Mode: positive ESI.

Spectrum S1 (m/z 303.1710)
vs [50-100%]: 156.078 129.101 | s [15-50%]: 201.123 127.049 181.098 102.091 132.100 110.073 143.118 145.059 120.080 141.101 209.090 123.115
Fragments with one fitting formula: 143.118 C7H15N2O+, 120.080 C8H10N+, 102.091 C5H12NO+. No confident formula. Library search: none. Elutes at 2.8 min.

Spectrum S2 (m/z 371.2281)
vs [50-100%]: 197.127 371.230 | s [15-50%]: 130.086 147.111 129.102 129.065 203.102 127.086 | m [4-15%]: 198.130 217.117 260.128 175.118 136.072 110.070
Fragments with one fitting formula: 130.086 C6H12NO2+, 129.102 C6H13N2O+, 129.065 C5H9N2O2+, 127.086 C6H11N2O+, 110.070 C5H8N3+. No confident formula. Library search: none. Elutes at 2.8 min.

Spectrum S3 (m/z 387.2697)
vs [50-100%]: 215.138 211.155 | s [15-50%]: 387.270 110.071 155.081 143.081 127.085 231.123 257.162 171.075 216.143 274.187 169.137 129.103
Likely formula C17H34N6O4 ([M+H]+, ion C17H35N6O4+). (p = 0.85). Elutes at 2.8 min.
Peaks: 387.270 precursor | 215.138 C10H19N2O3+ (loss of C7H16N4O) | 211.155 C10H19N4O+ (loss of C7H16N2O3) | 171.075 C7H11N2O3+ | 155.081 C7H11N2O2+ | 143.081 C6H11N2O2+ | 127.085 C6H11N2O+ | 110.071 C5H8N3+

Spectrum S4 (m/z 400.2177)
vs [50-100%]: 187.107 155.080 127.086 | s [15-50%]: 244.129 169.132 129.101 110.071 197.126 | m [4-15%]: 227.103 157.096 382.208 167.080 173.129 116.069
Likely formula C17H29N5O6 ([M+H]+, ion C17H30N5O6+). (p = 0.88). Elutes at 2.8 min.
Peaks: 382.208 C17H28N5O5+ (loss of H2O) | 227.103 C10H15N2O4+ (loss of C7H15N3O2) | 197.126 C8H15N5O+• | 187.107 C8H15N2O3+ | 169.132 C9H17N2O+ | 167.080 C6H9N5O+• | 157.096 C7H13N2O2+ | 155.080 C7H11N2O2+ | 129.101 C6H13N2O+ | 127.086 C6H11N2O+ | 110.071 C5H8N3+

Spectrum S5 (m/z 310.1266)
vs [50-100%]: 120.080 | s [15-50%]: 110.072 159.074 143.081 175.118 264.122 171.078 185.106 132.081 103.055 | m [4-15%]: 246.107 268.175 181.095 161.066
Tentative composition C15H20NO6+. This scan alone may not settle the call. (p = 0.64). Elutes at 2.9 min.
Peaks: 264.122 C14H18NO4+ (loss of CH2O2) | 132.081 C9H10N+ (loss of C6H10O6) | 120.080 C8H10N+ (loss of C7H10O6) | 103.055 C8H7+

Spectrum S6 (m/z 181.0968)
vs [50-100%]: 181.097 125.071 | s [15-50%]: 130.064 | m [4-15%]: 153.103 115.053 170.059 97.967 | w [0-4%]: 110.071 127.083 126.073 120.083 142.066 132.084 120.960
Tentative composition C9H13N2O2+. This scan alone may not settle the call. (p = 0.86). Elutes at 2.9 min.
Peaks: 181.097 precursor | 125.071 C6H9N2O+ (loss of C3H4O)

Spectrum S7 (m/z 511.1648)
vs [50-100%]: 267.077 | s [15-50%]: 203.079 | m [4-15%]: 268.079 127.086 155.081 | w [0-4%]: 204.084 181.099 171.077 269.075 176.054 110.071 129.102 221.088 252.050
Tentative composition C20H32N4NaO6S2+. (p = 0.88). Elutes at 2.9 min.
Peaks: 155.081 C7H11N2O2+ | 127.086 C6H11N2O+

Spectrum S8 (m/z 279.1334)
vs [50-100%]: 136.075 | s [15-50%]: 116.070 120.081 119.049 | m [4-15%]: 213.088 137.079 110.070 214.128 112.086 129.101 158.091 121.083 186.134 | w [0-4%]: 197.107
Tentatively tyrosyl-proline, NC(Cc1ccc(O)cc1)C(=O)N1CCCC1C(=O)O or a related isomer (C14H18N2O4, [M+H]+). Class: Carboxylic acids and derivatives. (p = 0.52). Elutes at 2.9 min.
Peaks: 136.075 C8H10NO+ (loss of C6H9NO3) | 129.101 C6H13N2O+ (loss of C8H6O3) | 120.081 C8H10N+ (loss of C6H9NO4) | 119.049 C8H7O+ (loss of C6H12N2O3) | 116.070 C5H10NO2+ (loss of C9H9NO2)
Structure candidates for C14H18N2O4 [M+H]+, most likely first: tyrosyl-proline, NC(Cc1ccc(O)cc1)C(=O)N1CCCC1C(=O)O 52% | none of these 48%

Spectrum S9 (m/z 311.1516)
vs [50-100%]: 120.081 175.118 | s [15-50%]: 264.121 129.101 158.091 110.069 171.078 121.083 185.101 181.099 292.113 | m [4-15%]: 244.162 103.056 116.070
Fragments with one fitting formula: 120.081 C8H10N+, 116.070 C5H10NO2+. No confident formula. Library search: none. Elutes at 2.9 min.

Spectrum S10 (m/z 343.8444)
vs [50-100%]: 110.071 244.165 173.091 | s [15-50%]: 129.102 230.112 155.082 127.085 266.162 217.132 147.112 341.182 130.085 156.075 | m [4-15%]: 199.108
Fragments with one fitting formula: 129.102 C6H13N2O+, 110.071 C5H8N3+. No confident formula. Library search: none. Elutes at 3.0 min.

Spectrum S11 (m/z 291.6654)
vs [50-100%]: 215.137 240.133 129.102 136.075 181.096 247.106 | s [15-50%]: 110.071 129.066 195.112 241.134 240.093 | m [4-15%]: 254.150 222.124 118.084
No confident formula. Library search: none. Elutes at 3.0 min.

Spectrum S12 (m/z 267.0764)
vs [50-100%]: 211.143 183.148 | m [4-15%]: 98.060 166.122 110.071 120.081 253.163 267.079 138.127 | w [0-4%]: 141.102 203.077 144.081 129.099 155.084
The ion is C10H16N2NaO3S+. Another ion of the same compound would help confirm this. Some main peaks are unassigned, so the spectrum may be mixed. Elutes at 3.0 min.

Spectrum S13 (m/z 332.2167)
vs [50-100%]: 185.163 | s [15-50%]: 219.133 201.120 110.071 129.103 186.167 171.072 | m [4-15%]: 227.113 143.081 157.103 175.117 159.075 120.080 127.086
Tentative composition C15H30N3O5+. (p = 0.57). Elutes at 3.0 min.
Peaks: 227.113 C11H17NO4+• | 219.133 C9H19N2O4+ (loss of C6H11NO) | 185.163 C10H21N2O+ (loss of C5H9NO4) | 159.075 C6H11N2O3+ (loss of C9H19NO2) | 143.081 C6H11N2O2+ (loss of C9H19NO3) | 127.086 C6H11N2O+ | 120.080 C8H10N+ | 110.071 C5H8N3+

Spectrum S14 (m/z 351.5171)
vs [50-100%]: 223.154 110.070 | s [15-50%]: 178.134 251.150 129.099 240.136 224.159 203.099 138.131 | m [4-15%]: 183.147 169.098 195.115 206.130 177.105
Fragments with one fitting formula: 110.070 C5H8N3+. No confident formula. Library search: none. Elutes at 3.0 min.

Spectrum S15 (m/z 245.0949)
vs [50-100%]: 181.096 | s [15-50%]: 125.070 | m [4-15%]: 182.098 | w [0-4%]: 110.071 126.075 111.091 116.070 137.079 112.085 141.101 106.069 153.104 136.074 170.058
Tentatively Cyclo(L-Pro-OMet), C[S+]([O-])CCC1NC(=O)C2CCCN2C1=O or a related isomer (C10H16N2O3S, [M+H]+). (p = 0.60). Elutes at 3.0 min.
Peaks: 181.096 C9H13N2O2+ (loss of CH4OS) | 125.070 C6H9N2O+ (loss of C4H8O2S)
Structure candidates for C10H16N2O3S [M+H]+, most likely first: Cyclo(L-Pro-OMet), C[S+]([O-])CCC1NC(=O)C2CCCN2C1=O 60% | none of these 40%

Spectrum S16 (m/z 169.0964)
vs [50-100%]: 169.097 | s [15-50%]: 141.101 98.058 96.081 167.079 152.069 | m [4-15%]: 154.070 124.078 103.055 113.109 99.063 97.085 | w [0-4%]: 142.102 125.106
The ion is C8H13N2O2+. This scan alone may not settle the call. Elutes at 3.1 min.

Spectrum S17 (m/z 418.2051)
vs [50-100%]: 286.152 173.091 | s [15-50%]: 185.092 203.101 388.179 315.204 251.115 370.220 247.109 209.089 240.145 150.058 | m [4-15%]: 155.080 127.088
Fragments with one fitting formula: 173.091 C7H13N2O3+, 155.080 C7H11N2O2+. No confident formula. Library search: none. Elutes at 3.1 min.

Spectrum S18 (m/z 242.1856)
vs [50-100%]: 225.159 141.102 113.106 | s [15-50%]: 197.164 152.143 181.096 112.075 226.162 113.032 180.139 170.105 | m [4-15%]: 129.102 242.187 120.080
Likely formula C12H23N3O2 ([M+H]+, ion C12H24N3O2+). (p = 0.83). Elutes at 3.1 min.
Peaks: 242.187 precursor | 225.159 C12H21N2O2+ (loss of NH3) | 197.164 C11H21N2O+ (loss of CH3NO) | 152.143 C10H18N+ (loss of C2H6N2O2) | 141.102 C7H13N2O+ (loss of C5H11NO) | 129.102 C6H13N2O+ (loss of C6H11NO) | 120.080 C8H10N+ (loss of C4H14N2O2) | 113.106 C6H13N2+ (loss of C6H11NO2) | 112.075 C6H10NO+ (loss of C6H14N2O)
Structure candidates for C12H23N3O2 [M+H]+, most likely first: 3-(4-aminobutyl)-6-(2-methylpropyl)piperazine-2,5-dione, CC(C)CC1NC(=O)C(CCCCN)NC1=O 25% | 3-(4-aminobutyl)-6-[(2S)-butan-2-yl]piperazine-2,5-dione, CCC(C)C1NC(=O)C(CCCCN)NC1=O (in silico) 6% | none of these 69%

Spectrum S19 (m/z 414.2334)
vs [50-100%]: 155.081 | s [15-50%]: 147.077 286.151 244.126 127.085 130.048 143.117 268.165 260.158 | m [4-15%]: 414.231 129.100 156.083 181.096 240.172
Tentatively CC(C)CC(NC(=O)CNC(=O)C1CCCN1)C(=O)NC(CCC(N)=O)C(=O)O or a related isomer (C18H31N5O6, [M+H]+). Class: Polypeptides. (p = 0.50). Elutes at 3.1 min.
Peaks: 414.231 precursor | 286.151 C13H22N2O5+• | 268.165 C13H22N3O3+ (loss of C5H10N2O3) | 181.096 C9H13N2O2+ | 155.081 C7H11N2O2+ | 143.117 C7H15N2O+ | 127.085 C6H11N2O+
Structure candidates for C18H31N5O6 [M+H]+, most likely first: CC(C)CC(NC(=O)CNC(=O)C1CCCN1)C(=O)NC(CCC(N)=O)C(=O)O 19% | CCC(C)C(NC(=O)CNC(=O)C1CCCN1)C(=O)NC(CCC(N)=O)C(=O)O (in silico) 5% | none of these 76%

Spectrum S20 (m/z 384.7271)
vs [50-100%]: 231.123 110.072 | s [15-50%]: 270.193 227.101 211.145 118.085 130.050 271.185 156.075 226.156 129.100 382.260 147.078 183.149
Fragments with one fitting formula: 130.050 C5H8NO3+. No confident formula. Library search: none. Elutes at 3.1 min.

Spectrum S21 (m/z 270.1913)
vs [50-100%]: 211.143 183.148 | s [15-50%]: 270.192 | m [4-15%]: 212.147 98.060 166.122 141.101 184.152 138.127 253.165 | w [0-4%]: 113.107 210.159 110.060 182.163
Tentatively cyclo(L-Leu-Arg), CC(C)CC1NC(=O)C(CCCNC(=N)N)NC1=O or a related isomer (C12H23N5O2, [M+H]+). Class: Carboxylic acids and derivatives. (p = 0.51). Elutes at 3.1 min.
Peaks: 270.192 precursor | 253.165 C12H21N4O2+ (loss of NH3) | 211.143 C11H19N2O2+ (loss of CH5N3) | 183.148 C10H19N2O+ (loss of C2H5N3O) | 166.122 C10H16NO+ (loss of C2H8N4O) | 141.101 C7H13N2O+ (loss of C5H11N3O) | 138.127 C9H16N+ (loss of C3H8N4O2) | 98.060 C5H8NO+ (loss of C7H16N4O)
Structure candidates for C12H23N5O2 [M+H]+, most likely first: cyclo(L-Leu-Arg), CC(C)CC1NC(=O)C(CCCNC(=N)N)NC1=O 36% | CCC(C)C1NC(=O)C(CCCNC(=N)N)NC1=O (in silico) 8% | none of these 56%

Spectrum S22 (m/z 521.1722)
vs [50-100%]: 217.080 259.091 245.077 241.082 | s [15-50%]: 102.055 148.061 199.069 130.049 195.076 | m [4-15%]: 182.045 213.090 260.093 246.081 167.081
Likely formula C19H28N4O13 ([M+H]+, ion C19H29N4O13+). (p = 0.84). Elutes at 3.2 min.
Peaks: 259.091 C10H15N2O6+ | 245.077 C9H13N2O6+ | 217.080 C8H13N2O5+ | 213.090 C14H13O2+ | 195.076 C9H11N2O3+ | 182.045 C8H8NO4+ | 167.081 C8H11N2O2+ | 148.061 C5H10NO4+ | 130.049 C5H8NO3+ | 102.055 C4H8NO2+
Structure candidates for C19H28N4O13 [M+H]+, most likely first: NC(CC(=O)O)C(=O)NC(CCC(=O)O)C(=O)NC(CCC(=O)O)C(=O)NC(CCC(=O)O)C(=O)O (in silico) 9% | NC(CC(=O)O)C(=O)NC(CCC(=O)O)C(=O)NC(CCC(=O)NC(CCC(=O)O)C(=O)O)C(=O)O (in silico) 3% | none of these 88%

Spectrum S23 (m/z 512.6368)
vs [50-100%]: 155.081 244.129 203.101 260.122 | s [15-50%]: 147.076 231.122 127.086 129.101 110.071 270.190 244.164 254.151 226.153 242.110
Fragments with one fitting formula: 155.081 C7H11N2O2+, 147.076 C5H11N2O3+, 127.086 C6H11N2O+, 110.071 C5H8N3+. No confident formula. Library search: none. Elutes at 3.2 min.

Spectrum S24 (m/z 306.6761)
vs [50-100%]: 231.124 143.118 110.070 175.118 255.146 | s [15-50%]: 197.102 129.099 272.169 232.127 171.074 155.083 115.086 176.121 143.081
No confident formula. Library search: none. Elutes at 3.2 min.

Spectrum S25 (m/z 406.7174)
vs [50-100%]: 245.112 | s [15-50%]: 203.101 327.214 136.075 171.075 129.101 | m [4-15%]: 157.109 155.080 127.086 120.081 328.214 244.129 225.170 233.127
Fragments with one fitting formula: 136.075 C8H10NO+, 127.086 C6H11N2O+, 120.081 C8H10N+. No confident formula. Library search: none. Elutes at 3.2 min.

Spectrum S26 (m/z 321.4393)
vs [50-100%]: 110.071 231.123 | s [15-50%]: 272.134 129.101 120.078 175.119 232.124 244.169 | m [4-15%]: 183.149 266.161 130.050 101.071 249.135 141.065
Fragments with one fitting formula: 110.071 C5H8N3+. No confident formula. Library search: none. Elutes at 3.2 min.

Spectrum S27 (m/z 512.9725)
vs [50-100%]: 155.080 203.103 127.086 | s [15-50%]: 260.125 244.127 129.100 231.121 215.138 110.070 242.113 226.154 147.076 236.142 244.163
Fragments with one fitting formula: 127.086 C6H11N2O+, 110.070 C5H8N3+. No confident formula. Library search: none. Elutes at 3.2 min.

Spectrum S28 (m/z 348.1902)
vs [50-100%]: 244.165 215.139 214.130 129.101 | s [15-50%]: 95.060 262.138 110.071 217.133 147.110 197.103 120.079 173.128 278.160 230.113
Fragments with one fitting formula: 173.128 C8H17N2O2+, 129.101 C6H13N2O+, 110.071 C5H8N3+, 95.060 C5H7N2+. No confident formula. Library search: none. Elutes at 3.3 min.

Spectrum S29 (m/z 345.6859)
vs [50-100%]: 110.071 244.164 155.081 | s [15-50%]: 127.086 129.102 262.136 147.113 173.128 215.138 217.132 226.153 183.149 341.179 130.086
Fragments with one fitting formula: 130.086 C6H12NO2+, 129.102 C6H13N2O+, 127.086 C6H11N2O+, 110.071 C5H8N3+. No confident formula. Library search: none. Elutes at 3.3 min.

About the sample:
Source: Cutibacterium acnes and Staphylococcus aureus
Mass spectrometer: maXis
Preparation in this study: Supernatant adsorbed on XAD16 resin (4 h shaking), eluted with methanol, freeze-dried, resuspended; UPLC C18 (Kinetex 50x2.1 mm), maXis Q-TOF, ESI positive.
Material: culture supernatant XAD16 extract
Treatment: coculture
Medium: BHI liquid medium
Strain: KPA171202 and JE2
Method: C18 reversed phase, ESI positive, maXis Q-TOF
Setting: anaerobic culture
Study: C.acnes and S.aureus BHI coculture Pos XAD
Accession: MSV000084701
